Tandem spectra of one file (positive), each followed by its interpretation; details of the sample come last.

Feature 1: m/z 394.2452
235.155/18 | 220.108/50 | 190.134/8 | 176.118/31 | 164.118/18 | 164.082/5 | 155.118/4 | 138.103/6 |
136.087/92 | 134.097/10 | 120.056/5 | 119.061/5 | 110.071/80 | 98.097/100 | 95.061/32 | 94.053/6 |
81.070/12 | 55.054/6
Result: Likely formula C19H31N5O4 ([M+H]+, ion C19H32N5O4+). CE 50.
Annotated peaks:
m/z 55.054 C4H7+
m/z 81.070 C6H9+
m/z 95.061 C5H7N2+
m/z 98.097 C6H12N+
m/z 110.071 C5H8N3+
m/z 119.061 C7H7N2+
m/z 120.056 C6H6N3+
m/z 134.097 C9H12N+
m/z 136.087 C7H10N3+
m/z 138.103 C7H12N3+
m/z 155.118 C8H15N2O+
m/z 164.082 C8H10N3O+
m/z 164.118 C9H14N3+
m/z 176.118 C10H14N3+
m/z 190.134 C11H16N3+
m/z 220.108 C11H14N3O2+
m/z 235.155 C12H19N4O+

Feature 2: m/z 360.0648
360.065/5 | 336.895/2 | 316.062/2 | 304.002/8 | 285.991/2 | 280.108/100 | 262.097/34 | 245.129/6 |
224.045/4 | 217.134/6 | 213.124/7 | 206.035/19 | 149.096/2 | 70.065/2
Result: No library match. Ranked ion formulas (unconfirmed): C16H14N3O5S+ (score 0.10, explains 58%). Mass differences fit SO3 to 280.108. CE 20.

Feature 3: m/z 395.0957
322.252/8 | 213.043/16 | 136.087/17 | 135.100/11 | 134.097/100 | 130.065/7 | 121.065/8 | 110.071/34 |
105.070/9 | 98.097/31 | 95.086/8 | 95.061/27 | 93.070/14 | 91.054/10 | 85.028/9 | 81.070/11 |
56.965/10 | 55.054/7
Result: The ion is C16H20NaO10+. This scan alone may not settle the call. Some main peaks are unassigned, so the spectrum may be mixed. CE 60.

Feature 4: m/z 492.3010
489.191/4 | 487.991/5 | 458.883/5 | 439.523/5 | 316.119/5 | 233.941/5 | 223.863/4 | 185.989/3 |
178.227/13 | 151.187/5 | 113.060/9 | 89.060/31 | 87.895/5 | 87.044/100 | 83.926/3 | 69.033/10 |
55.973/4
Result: [M+NH4]+ of C20H42O12; a weak lead is OCCOCCOCCOCCOCCOOCCOCCOCCOCCOCCO or something close to it. Class: Organooxygen compounds. This scan alone may not settle the call. CE 50.
Annotated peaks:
m/z 69.033 C4H5O+
m/z 87.044 C4H7O2+
m/z 89.060 C4H9O2+
m/z 113.060 C6H9O2+
Possible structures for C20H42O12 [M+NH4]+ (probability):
OCCOCCOCCOCCOCCOOCCOCCOCCOCCOCCO 16%
not listed 84%

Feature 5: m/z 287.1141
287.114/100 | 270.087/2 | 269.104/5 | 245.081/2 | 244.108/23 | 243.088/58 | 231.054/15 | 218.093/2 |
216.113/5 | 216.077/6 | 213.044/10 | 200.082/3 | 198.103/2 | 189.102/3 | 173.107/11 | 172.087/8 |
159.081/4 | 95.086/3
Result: The ion is C14H15N4O3+. Class: Pteridines and derivatives. CE 30.
Annotated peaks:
m/z 95.086 C7H11+
m/z 159.081 C11H11O+
m/z 172.087 C10H10N3+
m/z 173.107 C11H13N2+
m/z 189.102 C11H13N2O+ (C3H2N2O2 lost)
m/z 198.103 C12H12N3+ (C2H3NO3 lost)
m/z 200.082 C11H10N3O+ (C3H5NO2 lost)
m/z 216.077 C11H10N3O2+ (C3H5NO lost)
m/z 216.113 C12H14N3O+ (C2HNO2 lost)
m/z 243.088 C12H11N4O2+ (C2H4O lost)
m/z 244.108 C13H14N3O2+ (HNCO lost)
m/z 269.104 C14H13N4O2+ (H2O lost)
m/z 287.114 precursor

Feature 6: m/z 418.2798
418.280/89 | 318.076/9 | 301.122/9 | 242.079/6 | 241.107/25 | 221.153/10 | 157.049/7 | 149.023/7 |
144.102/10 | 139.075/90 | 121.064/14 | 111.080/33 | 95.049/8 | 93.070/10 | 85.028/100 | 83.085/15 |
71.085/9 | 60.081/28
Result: A weak lead: CAR 14:1;O3, C21H39NO7, [M+H]+. CE 30.
Annotated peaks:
m/z 60.081 C3H10N+
m/z 71.085 C5H11+
m/z 83.085 C6H11+
m/z 85.028 C4H5O2+
m/z 93.070 C7H9+
m/z 95.049 C6H7O+
m/z 111.080 C7H11O+
m/z 121.064 C8H9O+
m/z 139.075 C8H11O2+
m/z 144.102 C7H14NO2+
m/z 149.023 C8H5O3+
m/z 157.049 C7H9O4+
m/z 221.153 C14H21O2+
m/z 418.280 precursor

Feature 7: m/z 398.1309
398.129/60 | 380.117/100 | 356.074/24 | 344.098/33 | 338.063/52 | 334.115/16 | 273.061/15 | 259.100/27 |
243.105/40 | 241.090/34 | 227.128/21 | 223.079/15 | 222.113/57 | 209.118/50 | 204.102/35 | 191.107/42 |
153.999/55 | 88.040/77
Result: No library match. No formula scored well. Mass differences fit 3 H2O to 344.098, CH2O2 + H2O to 334.115. Fragments with one fitting formula: 88.040 C3H6NO2+. CE 20.

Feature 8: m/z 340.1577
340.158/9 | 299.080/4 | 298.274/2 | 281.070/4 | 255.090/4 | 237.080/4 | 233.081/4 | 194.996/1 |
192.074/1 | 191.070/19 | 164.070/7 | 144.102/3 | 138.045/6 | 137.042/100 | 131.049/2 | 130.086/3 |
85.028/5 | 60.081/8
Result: Likely formula C17H26NO4S ([M]+, ion C17H26NO4S+). CE 30.
Annotated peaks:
m/z 60.081 C3H10N+
m/z 85.028 C4H5O2+
m/z 137.042 C8H9S+
m/z 164.070 C9H10NO2+
m/z 191.070 C11H11O3+
m/z 340.158 precursor
Possible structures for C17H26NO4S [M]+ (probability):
CSC(CC(=O)OC(CC(=O)O)C[N+](C)(C)C)c1ccccc1 (in silico) 16%
not listed 84%

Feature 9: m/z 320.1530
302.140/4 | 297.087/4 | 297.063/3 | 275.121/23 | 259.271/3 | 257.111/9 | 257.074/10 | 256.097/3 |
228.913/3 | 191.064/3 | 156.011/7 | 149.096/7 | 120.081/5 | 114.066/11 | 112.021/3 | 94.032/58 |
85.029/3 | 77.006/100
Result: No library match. Ranked ion formulas (unconfirmed): C14H26NO5S+ (score 0.45, explains 48%). Fragments with one fitting formula: 149.096 C10H13O+, 114.066 C4H8N3O+. CE 30.

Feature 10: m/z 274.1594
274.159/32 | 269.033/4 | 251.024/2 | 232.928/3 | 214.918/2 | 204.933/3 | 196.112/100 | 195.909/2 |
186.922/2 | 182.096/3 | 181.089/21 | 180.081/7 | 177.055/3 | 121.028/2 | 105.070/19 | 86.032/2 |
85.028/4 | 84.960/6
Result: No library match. Ranked ion formulas (unconfirmed): C20H20N+ (score 0.91, explains 48%). Top candidate: [M+H]+ of C20H19N. Under C20H20N+: fragment formulas: 196.112 C14H14N+, 180.081 C13H10N+, 105.070 C8H9+. Mass differences fit C6H6 to 196.112. CE 30.

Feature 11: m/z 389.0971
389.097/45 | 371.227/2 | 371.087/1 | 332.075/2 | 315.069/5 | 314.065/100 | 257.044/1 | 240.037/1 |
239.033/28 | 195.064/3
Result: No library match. No formula scored well. Mass differences fit C2H5NO2 to 314.065. CE 10.

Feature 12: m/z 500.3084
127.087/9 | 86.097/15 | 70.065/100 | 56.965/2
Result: The ion is C23H42N5O7+. Class: Polypeptides. This scan alone may not settle the call. CE 80.
Annotated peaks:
m/z 70.065 C4H8N+
m/z 86.097 C5H12N+
m/z 127.087 C6H11N2O+

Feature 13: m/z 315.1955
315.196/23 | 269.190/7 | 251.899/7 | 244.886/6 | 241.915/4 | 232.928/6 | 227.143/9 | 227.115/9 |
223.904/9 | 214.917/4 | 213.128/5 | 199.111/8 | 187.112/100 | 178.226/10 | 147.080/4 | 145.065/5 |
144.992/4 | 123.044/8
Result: [M+H]+ of C20H26O3; a weak lead is CC(C)c1ccc2c(c1)C(=O)CC1C(C)(C(=O)O)CCCC21C or something close to it. Class: Prenol lipids. CE 30.
Annotated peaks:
m/z 123.044 C7H7O2+
m/z 145.065 C10H9O+
m/z 147.080 C10H11O+
m/z 187.112 C13H15O+
m/z 199.111 C14H15O+
m/z 213.128 C15H17O+
m/z 227.143 C16H19O+ (C4H8O2 lost)
m/z 269.190 C19H25O+ (CH2O2 lost)
m/z 315.196 precursor
Possible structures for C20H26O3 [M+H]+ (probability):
CC(C)c1ccc2c(c1)C(=O)CC1C(C)(C(=O)O)CCCC21C 43%
not listed 57%

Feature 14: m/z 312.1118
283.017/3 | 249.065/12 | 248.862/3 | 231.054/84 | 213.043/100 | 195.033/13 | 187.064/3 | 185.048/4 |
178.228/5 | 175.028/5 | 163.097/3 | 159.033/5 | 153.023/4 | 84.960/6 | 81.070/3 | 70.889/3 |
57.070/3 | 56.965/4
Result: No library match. Ranked ion formulas (unconfirmed): C11H22NO7S+ (score 0.16, explains 56%). CE 40.

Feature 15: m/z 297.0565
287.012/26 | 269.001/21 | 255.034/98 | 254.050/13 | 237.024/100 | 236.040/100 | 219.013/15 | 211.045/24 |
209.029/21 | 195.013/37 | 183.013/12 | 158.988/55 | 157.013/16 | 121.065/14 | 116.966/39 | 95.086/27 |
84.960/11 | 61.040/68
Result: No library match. No formula scored well. Mass differences fit HNCO to 254.050. Fragments with one fitting formula: 95.086 C7H11+. CE 40.

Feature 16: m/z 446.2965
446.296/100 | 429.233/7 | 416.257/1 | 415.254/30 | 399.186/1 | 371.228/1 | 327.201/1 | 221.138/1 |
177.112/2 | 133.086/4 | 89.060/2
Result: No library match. No formula scored well. Mass differences fit CH5N to 415.254. Fragments with one fitting formula: 133.086 C6H13O3+, 89.060 C4H9O2+. CE 10.

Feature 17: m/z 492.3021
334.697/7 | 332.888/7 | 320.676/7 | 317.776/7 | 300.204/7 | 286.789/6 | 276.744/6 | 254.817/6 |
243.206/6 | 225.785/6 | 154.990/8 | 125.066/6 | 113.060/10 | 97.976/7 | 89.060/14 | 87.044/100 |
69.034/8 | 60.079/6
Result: [M+NH4]+ of C20H42O12; a weak lead is OCCOCCOCCOCCOCCOOCCOCCOCCOCCOCCO or something close to it. Class: Organooxygen compounds. This scan alone may not settle the call. CE 60.
Annotated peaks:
m/z 69.034 C4H5O+
m/z 87.044 C4H7O2+
m/z 89.060 C4H9O2+
m/z 113.060 C6H9O2+
Possible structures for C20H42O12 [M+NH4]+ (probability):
OCCOCCOCCOCCOCCOOCCOCCOCCOCCOCCO 16%
not listed 84%

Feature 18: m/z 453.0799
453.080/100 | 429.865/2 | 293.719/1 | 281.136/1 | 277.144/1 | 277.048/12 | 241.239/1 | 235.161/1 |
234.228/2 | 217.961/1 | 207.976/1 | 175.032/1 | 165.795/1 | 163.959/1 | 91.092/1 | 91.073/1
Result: The ion is C21H18NaO10+. This scan alone may not settle the call. CE 10.

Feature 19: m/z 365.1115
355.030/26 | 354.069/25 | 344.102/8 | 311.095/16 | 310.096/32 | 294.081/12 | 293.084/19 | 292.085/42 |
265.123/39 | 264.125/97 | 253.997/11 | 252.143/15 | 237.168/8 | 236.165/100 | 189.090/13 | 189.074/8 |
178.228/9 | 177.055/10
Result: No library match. No formula scored well. CE 25.

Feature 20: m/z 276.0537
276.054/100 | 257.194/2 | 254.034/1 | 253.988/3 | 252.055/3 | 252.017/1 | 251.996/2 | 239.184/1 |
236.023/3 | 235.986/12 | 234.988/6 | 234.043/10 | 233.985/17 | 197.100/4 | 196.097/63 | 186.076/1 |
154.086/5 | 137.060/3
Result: Likely formula C10H13NO6S ([M+H]+, ion C10H14NO6S+). Class: Organic sulfuric acids and derivatives. This scan alone may not settle the call. CE 10.
Annotated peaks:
m/z 137.060 C8H9O2+
m/z 154.086 C8H12NO2+
m/z 196.097 C10H14NO3+ (SO3 lost)
m/z 234.043 C8H12NO5S+ (C2H2O lost)
m/z 236.023 C7H10NO6S+ (C3H4 lost)
m/z 276.054 precursor
Possible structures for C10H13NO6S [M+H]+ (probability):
CC(=O)NCCc1ccc(O)c(OS(=O)(=O)O)c1 (in silico) 11%
CC(=O)NCCc1ccc(OS(=O)(=O)O)c(O)c1 (in silico) 10%
not listed 79%

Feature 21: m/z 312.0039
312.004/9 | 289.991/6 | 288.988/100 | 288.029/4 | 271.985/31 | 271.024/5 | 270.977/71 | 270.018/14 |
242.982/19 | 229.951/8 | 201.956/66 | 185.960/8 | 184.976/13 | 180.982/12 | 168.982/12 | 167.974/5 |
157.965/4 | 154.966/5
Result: Reads as inorganic or metal-containing ion. CE 10.

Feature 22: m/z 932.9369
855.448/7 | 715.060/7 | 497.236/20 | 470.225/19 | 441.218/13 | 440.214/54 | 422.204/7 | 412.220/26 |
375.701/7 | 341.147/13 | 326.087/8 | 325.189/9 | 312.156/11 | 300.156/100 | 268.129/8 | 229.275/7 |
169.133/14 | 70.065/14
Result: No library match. No formula scored well. Fragments with one fitting formula: 169.133 C9H17N2O+, 70.065 C4H8N+. CE 20.

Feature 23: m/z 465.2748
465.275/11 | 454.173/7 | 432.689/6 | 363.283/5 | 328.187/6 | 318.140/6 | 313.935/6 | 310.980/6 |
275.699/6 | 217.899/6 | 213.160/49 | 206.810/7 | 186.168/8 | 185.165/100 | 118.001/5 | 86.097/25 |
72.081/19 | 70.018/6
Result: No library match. Ranked ion formulas (unconfirmed): C28H37N2O4+ (score 0.19, explains 46%). Fragments with one fitting formula: 86.097 C5H12N+, 72.081 C4H10N+. Commonly read as 86.097 (leucine or isoleucine immonium), though other structures fit. CE 20.

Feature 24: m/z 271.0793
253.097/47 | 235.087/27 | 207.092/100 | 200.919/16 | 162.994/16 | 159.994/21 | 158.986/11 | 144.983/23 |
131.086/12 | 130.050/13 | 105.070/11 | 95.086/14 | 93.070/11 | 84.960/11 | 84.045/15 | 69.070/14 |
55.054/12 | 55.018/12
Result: The ion is C10H16NaO7+. This scan alone may not settle the call. Some main peaks are unassigned, so the spectrum may be mixed. CE 40.

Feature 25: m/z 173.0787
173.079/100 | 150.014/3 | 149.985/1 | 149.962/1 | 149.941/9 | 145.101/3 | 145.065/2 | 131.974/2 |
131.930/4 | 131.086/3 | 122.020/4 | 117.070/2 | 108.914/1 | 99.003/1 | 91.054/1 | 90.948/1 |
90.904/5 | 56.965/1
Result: Ion formula probably C6H14NaO4+. The call may need more than this one scan. CE 25.

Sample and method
Source given for the study: Homo sapiens
Data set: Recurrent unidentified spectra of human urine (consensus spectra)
